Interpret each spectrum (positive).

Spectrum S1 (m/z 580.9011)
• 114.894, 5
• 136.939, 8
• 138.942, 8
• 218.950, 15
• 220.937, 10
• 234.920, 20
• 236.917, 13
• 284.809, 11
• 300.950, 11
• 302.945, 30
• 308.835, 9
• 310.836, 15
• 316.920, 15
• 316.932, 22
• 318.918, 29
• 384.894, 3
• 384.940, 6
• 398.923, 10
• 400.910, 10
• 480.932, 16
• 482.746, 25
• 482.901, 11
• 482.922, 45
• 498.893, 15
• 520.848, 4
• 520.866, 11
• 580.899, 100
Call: Reads as inorganic or metal-containing ion. Retention time: 0.4 min.

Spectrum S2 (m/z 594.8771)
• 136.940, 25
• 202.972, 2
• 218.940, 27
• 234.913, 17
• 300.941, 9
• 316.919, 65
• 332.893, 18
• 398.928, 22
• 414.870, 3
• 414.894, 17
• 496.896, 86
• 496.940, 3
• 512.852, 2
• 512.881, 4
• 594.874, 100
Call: Reads as inorganic or metal-containing ion. Retention time: 0.4 min.

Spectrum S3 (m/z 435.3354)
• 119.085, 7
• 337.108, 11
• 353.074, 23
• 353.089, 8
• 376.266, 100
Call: Candidate ion formulas, none certain: C29H43N2O+ (score 0.13, explains 43%). Retention time: 0.7 min.

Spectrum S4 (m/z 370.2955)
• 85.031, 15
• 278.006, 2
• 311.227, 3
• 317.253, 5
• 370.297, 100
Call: Ion formula probably C21H40NO4+. Retention time: 0.8 min.

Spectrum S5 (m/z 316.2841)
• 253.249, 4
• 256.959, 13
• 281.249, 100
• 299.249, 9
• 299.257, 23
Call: Ion C18H38NO3+, likely [M+NH4]+ of C18H34O3; structure open. Retention time: 1.0 min.
Possible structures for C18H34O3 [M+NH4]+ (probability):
12-Oxooctadecanoic acid, CCCCCCC(=O)CCCCCCCCCCC(=O)O 0.30
10-Oxooctadecanoic acid, CCCCCCCCC(=O)CCCCCCCCC(=O)O 0.11
4-Oxooctadecanoic acid, CCCCCCCCCCCCCCC(=O)CCC(=O)O 0.06
6-keto stearic acid, CCCCCCCCCCCCC(=O)CCCCC(=O)O 0.06
5-Ketostearic acid, CCCCCCCCCCCCCC(=O)CCCC(=O)O 0.05
not listed 0.42
Peaks:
281.249: C18H33O2+ (loss of H2O + NH3)

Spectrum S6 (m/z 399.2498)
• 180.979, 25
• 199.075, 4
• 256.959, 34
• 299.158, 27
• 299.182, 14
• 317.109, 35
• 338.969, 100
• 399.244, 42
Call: Ion formula probably C18H40O7P+. Much of the strong signal is not assigned to this ion. Retention time: 1.1 min.

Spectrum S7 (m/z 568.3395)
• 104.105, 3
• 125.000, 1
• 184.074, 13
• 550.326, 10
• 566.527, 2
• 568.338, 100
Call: Ion formula probably C30H51NO7P+. Another ion of the same compound would help confirm this. Retention time: 1.1 min.

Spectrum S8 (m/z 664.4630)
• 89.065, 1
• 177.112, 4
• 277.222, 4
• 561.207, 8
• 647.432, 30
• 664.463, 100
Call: Ion formula C34H66NO11+; adduct and structure open. A better scan would help confirm this. Retention time: 1.1 min.

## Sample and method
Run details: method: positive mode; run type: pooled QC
Study: Metabolomics Workbench ST000671 - GNPS - LCR/HCR rat mitochondrial study
Repository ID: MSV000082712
